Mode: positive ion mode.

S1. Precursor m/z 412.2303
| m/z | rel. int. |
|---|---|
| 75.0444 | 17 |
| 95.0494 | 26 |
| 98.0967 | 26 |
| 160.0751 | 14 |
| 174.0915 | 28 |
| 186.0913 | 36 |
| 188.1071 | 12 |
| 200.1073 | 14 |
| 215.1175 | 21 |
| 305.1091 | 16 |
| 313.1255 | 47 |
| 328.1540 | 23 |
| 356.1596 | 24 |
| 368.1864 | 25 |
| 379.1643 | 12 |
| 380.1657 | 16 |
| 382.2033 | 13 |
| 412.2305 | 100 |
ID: Low-mass fragments fit 98.0967 C6H12N+, 95.0494 C6H7O+, 75.0444 C3H7O2+. tR 22.6 min.

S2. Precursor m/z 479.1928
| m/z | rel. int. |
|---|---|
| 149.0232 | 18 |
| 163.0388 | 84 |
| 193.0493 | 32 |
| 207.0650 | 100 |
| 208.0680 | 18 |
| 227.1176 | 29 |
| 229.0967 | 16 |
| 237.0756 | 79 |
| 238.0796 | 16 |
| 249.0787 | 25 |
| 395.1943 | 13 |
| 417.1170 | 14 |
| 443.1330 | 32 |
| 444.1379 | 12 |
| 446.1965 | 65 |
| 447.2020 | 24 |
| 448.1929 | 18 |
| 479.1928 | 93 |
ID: Tentative composition C25H27N4O6+. Confidence 0.55. tR 22.6 min.
Annotated peaks: m/z 149.0232 C8H5O3+ | m/z 163.0388 C9H7O3+ | m/z 193.0493 C10H9O4+ | m/z 207.0650 C11H11O4+ | m/z 227.1176 C14H15N2O+ | m/z 229.0967 C13H13N2O2+ | m/z 237.0756 C12H13O5+ | m/z 395.1943 C23H27N2O4+ | m/z 417.1170 C22H17N4O5+ | m/z 479.1928 precursor

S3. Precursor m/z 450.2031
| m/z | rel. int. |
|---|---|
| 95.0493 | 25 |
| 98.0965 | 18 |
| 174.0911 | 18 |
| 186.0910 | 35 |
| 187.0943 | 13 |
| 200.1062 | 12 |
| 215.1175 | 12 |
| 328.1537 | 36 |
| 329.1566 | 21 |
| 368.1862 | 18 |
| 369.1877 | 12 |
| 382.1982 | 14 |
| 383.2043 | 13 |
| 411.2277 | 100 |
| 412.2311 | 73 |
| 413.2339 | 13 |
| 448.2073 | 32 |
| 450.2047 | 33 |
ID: Low-mass fragments fit 98.0965 C6H12N+. tR 22.6 min.

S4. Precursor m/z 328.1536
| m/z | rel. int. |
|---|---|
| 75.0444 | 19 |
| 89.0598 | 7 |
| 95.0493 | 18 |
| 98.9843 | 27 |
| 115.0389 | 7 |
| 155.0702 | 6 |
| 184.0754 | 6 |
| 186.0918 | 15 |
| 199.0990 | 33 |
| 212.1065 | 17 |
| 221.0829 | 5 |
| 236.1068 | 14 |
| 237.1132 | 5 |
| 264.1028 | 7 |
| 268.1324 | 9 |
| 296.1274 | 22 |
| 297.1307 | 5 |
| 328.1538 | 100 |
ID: C19H22NO4+; most likely C19H21NO4 as [M+H]+. No structure assigned. Confidence 0.82. tR 22.6 min.
Annotated peaks: m/z 75.0444 C3H7O2+ | m/z 95.0493 C6H7O+ | m/z 115.0389 C5H7O3+ | m/z 155.0702 C8H11O3+ | m/z 184.0754 C12H10NO+ | m/z 186.0918 C12H12NO+ | m/z 199.0990 C13H13NO+• | m/z 212.1065 C14H14NO+ | m/z 221.0829 C15H11NO+• | m/z 236.1068 C16H14NO+ | m/z 237.1132 C13H17O4+ | m/z 264.1028 C17H14NO2+ | m/z 268.1324 C17H18NO2+ | m/z 296.1274 C18H18NO3+ | m/z 328.1538 precursor

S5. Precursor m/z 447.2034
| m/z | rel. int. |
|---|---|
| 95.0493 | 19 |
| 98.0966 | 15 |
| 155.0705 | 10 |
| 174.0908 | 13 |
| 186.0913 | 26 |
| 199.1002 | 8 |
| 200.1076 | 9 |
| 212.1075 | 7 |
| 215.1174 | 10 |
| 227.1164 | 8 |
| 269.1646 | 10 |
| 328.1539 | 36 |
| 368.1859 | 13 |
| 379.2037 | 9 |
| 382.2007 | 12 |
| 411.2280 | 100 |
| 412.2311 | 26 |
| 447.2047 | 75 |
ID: Tentative composition C24H32ClN2O4+. Confidence 0.75. tR 22.6 min.
Annotated peaks: m/z 95.0493 C6H7O+ | m/z 98.0966 C6H12N+ | m/z 155.0705 C8H11O3+ | m/z 174.0908 C11H12NO+ | m/z 186.0913 C12H12NO+ | m/z 199.1002 C10H16ClN2+ | m/z 200.1076 C13H14NO+ | m/z 212.1075 C14H14NO+ | m/z 215.1174 C13H15N2O+ | m/z 227.1164 C8H20ClN2O3+ | m/z 269.1646 C17H21N2O+ | m/z 328.1539 C19H22NO4+ | m/z 368.1859 C22H26NO4+ | m/z 382.2007 C23H28NO4+ | m/z 411.2280 C24H31N2O4+ | m/z 447.2047 precursor

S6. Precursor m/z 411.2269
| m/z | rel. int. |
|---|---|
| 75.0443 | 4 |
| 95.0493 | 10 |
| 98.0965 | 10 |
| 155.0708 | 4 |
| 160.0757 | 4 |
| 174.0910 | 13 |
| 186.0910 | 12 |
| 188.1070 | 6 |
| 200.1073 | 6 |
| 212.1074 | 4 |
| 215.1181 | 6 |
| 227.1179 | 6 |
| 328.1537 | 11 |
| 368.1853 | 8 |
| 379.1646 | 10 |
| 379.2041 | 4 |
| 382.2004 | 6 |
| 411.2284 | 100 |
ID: Tentative composition C24H31N2O4+. A better scan would help confirm this. Confidence 0.69. tR 22.6 min.
Annotated peaks: m/z 75.0443 C3H7O2+ | m/z 95.0493 C6H7O+ | m/z 98.0965 C6H12N+ | m/z 155.0708 C8H11O3+ | m/z 160.0757 C10H10NO+ | m/z 174.0910 C11H12NO+ | m/z 186.0910 C12H12NO+ | m/z 188.1070 C12H14NO+ | m/z 200.1073 C13H14NO+ | m/z 212.1074 C14H14NO+ | m/z 215.1181 C13H15N2O+ | m/z 227.1179 C14H15N2O+ | m/z 328.1537 C19H22NO4+ | m/z 368.1853 C22H26NO4+ | m/z 379.2041 C23H27N2O3+ | m/z 382.2004 C23H28NO4+ | m/z 411.2284 precursor

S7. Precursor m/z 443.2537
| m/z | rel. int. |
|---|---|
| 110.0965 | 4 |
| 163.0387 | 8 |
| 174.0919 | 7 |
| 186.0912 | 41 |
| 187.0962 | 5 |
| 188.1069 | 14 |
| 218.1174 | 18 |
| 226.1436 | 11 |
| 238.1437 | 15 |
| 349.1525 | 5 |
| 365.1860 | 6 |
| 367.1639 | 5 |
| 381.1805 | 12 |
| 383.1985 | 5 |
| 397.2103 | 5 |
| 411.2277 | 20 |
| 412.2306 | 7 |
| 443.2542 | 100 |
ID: C25H35N2O5+; most likely C25H34N2O5 as [M+H]+. No structure assigned. Confidence 0.90. tR 22.6 min.
Annotated peaks: m/z 110.0965 C7H12N+ | m/z 163.0387 C9H7O3+ | m/z 174.0919 C11H12NO+ | m/z 186.0912 C12H12NO+ | m/z 188.1069 C12H14NO+ | m/z 218.1174 C13H16NO2+ | m/z 226.1436 C12H20NO3+ | m/z 238.1437 C13H20NO3+ | m/z 365.1860 C22H25N2O3+ | m/z 381.1805 C22H25N2O4+ | m/z 383.1985 C22H27N2O4+ | m/z 397.2103 C23H29N2O4+ | m/z 411.2277 C24H31N2O4+ | m/z 443.2542 precursor

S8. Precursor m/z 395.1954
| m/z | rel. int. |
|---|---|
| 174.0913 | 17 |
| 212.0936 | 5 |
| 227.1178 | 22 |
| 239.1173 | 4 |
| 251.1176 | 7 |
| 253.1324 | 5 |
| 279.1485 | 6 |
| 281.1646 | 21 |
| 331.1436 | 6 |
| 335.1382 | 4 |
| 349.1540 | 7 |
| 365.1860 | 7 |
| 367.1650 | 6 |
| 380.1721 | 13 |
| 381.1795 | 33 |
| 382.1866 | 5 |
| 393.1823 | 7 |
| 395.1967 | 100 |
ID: C23H27N2O4+; most likely C23H26N2O4 as [M+H]+. No structure assigned. Confidence 0.87. tR 22.6 min.
Annotated peaks: m/z 174.0913 C11H12NO+ | m/z 212.0936 C13H12N2O+• | m/z 227.1178 C14H15N2O+ | m/z 239.1173 C15H15N2O+ | m/z 251.1176 C16H15N2O+ | m/z 253.1324 C16H17N2O+ | m/z 279.1485 C18H19N2O+ | m/z 281.1646 C18H21N2O+ | m/z 331.1436 C21H19N2O2+ | m/z 335.1382 C20H19N2O3+ | m/z 349.1540 C21H21N2O3+ | m/z 365.1860 C22H25N2O3+ | m/z 367.1650 C21H23N2O4+ | m/z 380.1721 C22H24N2O4+• | m/z 381.1795 C22H25N2O4+ | m/z 382.1866 C22H26N2O4+• | m/z 395.1967 precursor

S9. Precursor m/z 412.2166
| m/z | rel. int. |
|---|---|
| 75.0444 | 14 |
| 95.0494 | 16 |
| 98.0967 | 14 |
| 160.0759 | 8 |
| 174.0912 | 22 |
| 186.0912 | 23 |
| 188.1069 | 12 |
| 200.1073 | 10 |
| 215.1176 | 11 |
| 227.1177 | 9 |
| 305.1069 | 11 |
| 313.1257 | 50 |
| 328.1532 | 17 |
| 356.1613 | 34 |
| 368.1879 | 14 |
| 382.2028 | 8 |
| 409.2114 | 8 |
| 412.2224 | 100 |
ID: Low-mass fragments fit 98.0967 C6H12N+, 95.0494 C6H7O+, 75.0444 C3H7O2+. tR 22.6 min.

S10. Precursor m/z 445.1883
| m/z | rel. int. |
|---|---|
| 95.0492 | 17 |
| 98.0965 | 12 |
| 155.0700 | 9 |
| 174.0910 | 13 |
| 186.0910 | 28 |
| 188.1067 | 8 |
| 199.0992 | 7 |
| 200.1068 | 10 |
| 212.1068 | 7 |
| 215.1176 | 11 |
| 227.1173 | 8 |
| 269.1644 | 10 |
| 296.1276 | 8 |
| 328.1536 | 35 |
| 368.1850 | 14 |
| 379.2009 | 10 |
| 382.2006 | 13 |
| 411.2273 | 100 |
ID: Low-mass fragments fit 98.0965 C6H12N+. tR 22.6 min.

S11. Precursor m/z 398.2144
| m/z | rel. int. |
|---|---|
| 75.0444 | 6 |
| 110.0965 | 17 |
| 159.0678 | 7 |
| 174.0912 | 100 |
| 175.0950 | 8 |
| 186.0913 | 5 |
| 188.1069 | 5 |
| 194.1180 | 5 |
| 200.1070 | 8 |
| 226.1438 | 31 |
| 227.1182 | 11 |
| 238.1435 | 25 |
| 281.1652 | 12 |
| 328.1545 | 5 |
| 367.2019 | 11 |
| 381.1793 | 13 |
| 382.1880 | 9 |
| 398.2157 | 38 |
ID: Tentative composition C23H29N2O4+. The selected precursor is its M+1 isotope peak. Confidence 0.74. tR 22.6 min.

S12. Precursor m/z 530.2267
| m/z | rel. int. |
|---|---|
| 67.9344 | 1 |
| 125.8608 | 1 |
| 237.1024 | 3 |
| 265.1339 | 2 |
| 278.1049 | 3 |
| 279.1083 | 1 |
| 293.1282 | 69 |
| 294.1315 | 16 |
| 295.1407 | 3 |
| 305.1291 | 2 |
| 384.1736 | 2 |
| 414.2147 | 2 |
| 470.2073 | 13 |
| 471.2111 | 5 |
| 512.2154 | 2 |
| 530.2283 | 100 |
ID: Ranked ion formulas (unconfirmed): C23H37N3O9P+, score 0.12. Losses from the precursor: C2H4O2 to 470.2073. tR 22.6 min.

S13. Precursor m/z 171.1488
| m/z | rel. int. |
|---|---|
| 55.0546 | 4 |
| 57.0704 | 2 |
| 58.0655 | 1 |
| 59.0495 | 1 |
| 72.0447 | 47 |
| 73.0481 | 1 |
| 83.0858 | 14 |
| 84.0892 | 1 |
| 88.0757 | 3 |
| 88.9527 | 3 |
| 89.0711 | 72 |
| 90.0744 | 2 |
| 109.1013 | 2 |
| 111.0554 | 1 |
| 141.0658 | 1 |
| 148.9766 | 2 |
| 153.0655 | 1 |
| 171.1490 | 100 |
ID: C9H19N2O+; most likely C9H18N2O as [M+H]+. No structure assigned. Confidence 0.89. tR 22.7 min.
Ranked candidates for C9H18N2O [M+H]+: 3-Cyclohexyl-1,1-dimethylurea, CN(C)C(=O)NC1CCCCC1 14% | not listed 86%
Annotated peaks: m/z 55.0546 C4H7+ | m/z 72.0447 C3H6NO+ | m/z 83.0858 C6H11+ | m/z 89.0711 C3H9N2O+ | m/z 171.1490 precursor

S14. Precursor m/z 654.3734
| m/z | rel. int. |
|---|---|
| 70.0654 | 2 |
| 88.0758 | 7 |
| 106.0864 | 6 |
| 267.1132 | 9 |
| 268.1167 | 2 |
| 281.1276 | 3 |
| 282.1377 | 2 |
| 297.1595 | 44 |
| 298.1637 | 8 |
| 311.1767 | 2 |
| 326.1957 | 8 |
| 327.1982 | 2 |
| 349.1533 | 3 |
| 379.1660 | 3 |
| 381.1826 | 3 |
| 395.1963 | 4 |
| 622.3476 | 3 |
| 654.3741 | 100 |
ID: Low-mass fragments fit 106.0864 C4H12NO2+, 88.0758 C4H10NO+, 70.0654 C4H8N+. tR 22.7 min.

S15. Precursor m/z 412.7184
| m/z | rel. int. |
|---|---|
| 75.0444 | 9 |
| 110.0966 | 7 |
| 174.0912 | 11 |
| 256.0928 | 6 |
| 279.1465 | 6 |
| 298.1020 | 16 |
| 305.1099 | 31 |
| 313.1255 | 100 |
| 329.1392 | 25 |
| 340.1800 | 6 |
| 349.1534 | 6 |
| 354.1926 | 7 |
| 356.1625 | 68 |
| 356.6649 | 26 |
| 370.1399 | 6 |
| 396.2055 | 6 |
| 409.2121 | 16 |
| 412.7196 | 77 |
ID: Low-mass fragments fit 110.0966 C7H12N+, 75.0444 C3H7O2+. tR 22.7 min.

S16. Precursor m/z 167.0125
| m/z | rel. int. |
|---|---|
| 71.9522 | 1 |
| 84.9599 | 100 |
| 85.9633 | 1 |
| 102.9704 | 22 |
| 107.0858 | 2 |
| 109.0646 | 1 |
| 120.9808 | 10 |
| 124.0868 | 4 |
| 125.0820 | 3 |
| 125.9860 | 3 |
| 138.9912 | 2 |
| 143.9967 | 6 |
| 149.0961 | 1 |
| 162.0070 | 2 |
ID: Reads as inorganic or metal-containing ion. Confidence 0.80. tR 22.7 min.

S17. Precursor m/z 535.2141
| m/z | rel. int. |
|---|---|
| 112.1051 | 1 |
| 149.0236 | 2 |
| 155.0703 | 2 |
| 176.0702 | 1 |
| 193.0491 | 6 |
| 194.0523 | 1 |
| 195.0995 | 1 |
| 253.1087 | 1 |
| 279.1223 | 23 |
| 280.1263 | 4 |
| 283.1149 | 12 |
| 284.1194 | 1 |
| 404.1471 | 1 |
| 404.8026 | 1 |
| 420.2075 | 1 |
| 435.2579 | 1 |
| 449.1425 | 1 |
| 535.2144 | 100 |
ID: Ranked ion formulas (unconfirmed): C27H36KN4O3S+, score 0.74. The first would be C27H36N4O3S as [M+K]+. If C27H36KN4O3S+: main product ions: 283.1149 C18H19OS+, 279.1223 C11H20KN4O2+, 193.0491 C6H10KN4O+, 149.0236 C8H5O3+. tR 22.7 min.

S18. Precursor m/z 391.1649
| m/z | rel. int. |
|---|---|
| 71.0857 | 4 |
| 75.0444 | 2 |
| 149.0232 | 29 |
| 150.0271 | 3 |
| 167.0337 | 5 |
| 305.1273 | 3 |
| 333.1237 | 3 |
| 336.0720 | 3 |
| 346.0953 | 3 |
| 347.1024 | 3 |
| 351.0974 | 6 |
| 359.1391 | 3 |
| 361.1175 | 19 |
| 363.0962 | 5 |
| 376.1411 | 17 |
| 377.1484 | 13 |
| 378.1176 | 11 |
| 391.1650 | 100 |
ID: Ranked ion formulas (unconfirmed): C23H23N2O4+, score 0.20. Losses from the precursor: CH4O to 359.1391. Low-mass fragments fit 75.0444 C3H7O2+, 71.0857 C5H11+. tR 22.8 min.

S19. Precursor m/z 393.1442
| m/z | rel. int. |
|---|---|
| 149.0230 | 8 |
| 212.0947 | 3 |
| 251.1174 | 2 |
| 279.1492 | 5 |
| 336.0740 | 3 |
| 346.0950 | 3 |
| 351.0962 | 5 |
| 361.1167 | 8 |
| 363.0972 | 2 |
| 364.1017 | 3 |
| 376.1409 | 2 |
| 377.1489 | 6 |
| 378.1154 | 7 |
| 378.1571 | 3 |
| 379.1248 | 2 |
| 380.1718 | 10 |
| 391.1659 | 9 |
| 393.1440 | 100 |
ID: Losses from the precursor: CH4O to 361.1167, C3H6 to 351.0962. tR 22.8 min.

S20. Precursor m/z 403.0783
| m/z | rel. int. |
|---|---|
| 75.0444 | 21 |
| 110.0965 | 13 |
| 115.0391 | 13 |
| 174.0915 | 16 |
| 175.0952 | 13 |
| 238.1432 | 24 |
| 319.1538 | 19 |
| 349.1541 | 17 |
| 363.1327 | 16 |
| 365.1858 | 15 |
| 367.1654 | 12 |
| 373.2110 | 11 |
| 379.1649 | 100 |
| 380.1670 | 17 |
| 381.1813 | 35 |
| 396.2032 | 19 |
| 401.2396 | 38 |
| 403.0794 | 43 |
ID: Tentative composition C18H20KO8+. This ion alone may not settle the call. Some main peaks are unassigned, so the spectrum may be mixed. tR 22.9 min.

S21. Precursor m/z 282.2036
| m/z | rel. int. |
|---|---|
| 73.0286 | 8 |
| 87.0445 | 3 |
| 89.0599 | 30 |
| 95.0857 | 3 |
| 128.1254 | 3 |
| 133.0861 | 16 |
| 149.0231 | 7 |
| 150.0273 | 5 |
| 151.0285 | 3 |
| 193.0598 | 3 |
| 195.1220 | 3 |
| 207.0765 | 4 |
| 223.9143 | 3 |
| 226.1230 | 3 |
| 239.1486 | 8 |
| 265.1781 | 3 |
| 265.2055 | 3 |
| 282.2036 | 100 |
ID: Low-mass fragments fit 89.0599 C4H9O2+, 87.0445 C4H7O2+, 73.0286 C3H5O2+. Possible markers: 89.0599 (polyethylene glycol unit). tR 22.9 min.

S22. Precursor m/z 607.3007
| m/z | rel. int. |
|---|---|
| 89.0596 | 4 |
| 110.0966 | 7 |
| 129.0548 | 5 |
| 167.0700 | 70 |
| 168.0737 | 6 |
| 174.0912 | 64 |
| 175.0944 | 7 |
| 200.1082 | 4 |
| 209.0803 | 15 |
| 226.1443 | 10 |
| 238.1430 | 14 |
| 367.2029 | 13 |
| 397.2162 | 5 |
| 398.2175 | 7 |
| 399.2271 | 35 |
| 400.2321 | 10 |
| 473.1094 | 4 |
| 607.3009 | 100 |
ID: Low-mass fragments fit 110.0966 C7H12N+, 89.0596 C4H9O2+. tR 22.9 min.

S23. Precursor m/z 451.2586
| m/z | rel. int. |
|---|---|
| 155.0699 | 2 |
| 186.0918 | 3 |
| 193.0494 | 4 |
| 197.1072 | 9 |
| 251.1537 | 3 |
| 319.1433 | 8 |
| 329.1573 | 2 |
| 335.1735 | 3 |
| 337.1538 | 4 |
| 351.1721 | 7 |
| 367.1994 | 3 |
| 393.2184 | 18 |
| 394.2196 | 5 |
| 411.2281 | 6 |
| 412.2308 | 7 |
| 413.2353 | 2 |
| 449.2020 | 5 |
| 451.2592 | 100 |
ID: Tentative composition C27H35N2O4+. Confidence 0.59. tR 22.9 min.
Annotated peaks: m/z 155.0699 C8H11O3+ | m/z 186.0918 C12H12NO+ | m/z 193.0494 C10H9O4+ | m/z 197.1072 C13H13N2+ | m/z 251.1537 C17H19N2+ | m/z 319.1433 C20H19N2O2+ | m/z 337.1538 C20H21N2O3+ | m/z 351.1721 C21H23N2O3+ | m/z 393.2184 C24H29N2O3+ | m/z 411.2281 C24H31N2O4+ | m/z 451.2592 precursor

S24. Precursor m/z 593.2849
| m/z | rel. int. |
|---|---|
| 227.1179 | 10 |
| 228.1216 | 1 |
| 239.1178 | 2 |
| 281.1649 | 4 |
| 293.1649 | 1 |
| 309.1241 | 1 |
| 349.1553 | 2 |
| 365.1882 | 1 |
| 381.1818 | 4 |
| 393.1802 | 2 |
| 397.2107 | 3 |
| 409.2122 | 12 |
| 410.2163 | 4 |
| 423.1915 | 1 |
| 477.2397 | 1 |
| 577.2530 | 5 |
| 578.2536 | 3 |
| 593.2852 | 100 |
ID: Ranked ion formulas (unconfirmed): C33H41N2O8+, score 0.08. tR 23.0 min.

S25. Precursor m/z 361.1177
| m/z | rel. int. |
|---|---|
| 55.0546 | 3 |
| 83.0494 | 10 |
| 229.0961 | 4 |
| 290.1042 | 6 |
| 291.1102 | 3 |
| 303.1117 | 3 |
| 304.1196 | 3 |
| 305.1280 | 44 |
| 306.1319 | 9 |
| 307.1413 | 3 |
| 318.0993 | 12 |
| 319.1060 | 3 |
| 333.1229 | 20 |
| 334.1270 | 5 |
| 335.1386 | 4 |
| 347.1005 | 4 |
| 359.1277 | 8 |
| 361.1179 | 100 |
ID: Tentative composition C21H17N2O4+. Confidence 0.64. tR 23.0 min.
Annotated peaks: m/z 55.0546 C4H7+ | m/z 83.0494 C5H7O+ | m/z 229.0961 C13H13N2O2+ | m/z 290.1042 C18H14N2O2+• | m/z 303.1117 C19H15N2O2+ | m/z 305.1280 C19H17N2O2+ | m/z 318.0993 C19H14N2O3+• | m/z 319.1060 C19H15N2O3+ | m/z 333.1229 C20H17N2O3+ | m/z 361.1179 precursor

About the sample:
Species: Mitragyna speciosa
Instrument: Q Exactive Plus
Method: positive mode, Q Exactive Plus
Material: leaf
Strain: red vein
Project: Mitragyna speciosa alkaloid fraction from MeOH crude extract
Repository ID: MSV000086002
